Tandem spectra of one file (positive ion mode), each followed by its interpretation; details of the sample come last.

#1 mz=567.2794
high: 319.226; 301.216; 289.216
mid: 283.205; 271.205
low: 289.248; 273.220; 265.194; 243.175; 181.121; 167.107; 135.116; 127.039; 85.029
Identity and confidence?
C29H43O11+; most likely C29H42O11 as [M+H]+. No structure assigned. Observed at 5.3 min.
Ranked candidates for C29H42O11 [M+H]+: C=C1CCC2C(C)(COC3OC(COC(=O)CC(=O)O)C(O)C(O)C3O)CCCC2(C)C1CCC1=CCOC1=O 15%; other 85%
Annotated peaks: 319.226 = C20H31O3+; 301.216 = C20H29O2+; 289.216 = C19H29O2+; 283.205 = C20H27O+; 273.220 = C19H29O+; 271.205 = C19H27O+; 265.194 = C20H25+; 243.175 = C17H23O+; 167.107 = C10H15O2+; 135.116 = C10H15+; 127.039 = C6H7O3+; 85.029 = C4H5O2+

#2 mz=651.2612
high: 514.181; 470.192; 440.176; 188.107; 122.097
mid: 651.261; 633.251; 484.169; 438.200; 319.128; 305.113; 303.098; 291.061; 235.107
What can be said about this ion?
Precursor loses H2O to 633.251. Small ions: 122.097 C8H12N+. Formula: undetermined. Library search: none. Observed at 5.4 min.

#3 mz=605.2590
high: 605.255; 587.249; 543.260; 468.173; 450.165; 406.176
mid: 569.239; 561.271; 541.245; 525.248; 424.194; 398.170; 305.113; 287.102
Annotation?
Tentative composition C29H42NaO12+. A better scan would help confirm this. Observed at 5.4 min.
Annotated peaks: 605.255 = C29H42NaO12+ (precursor); 587.249 = C29H40NaO11+ (loss of H2O); 543.260 = C28H40NaO9+ (loss of CH2O3); 525.248 = C28H38NaO8+ (loss of CH4O4); 398.170 = C21H27NaO6+•

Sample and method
Source: Selaginella kraussiana
Mass spectrometer: Orbitrap Fusion
Setting: botanical garden, adult live plants
Project: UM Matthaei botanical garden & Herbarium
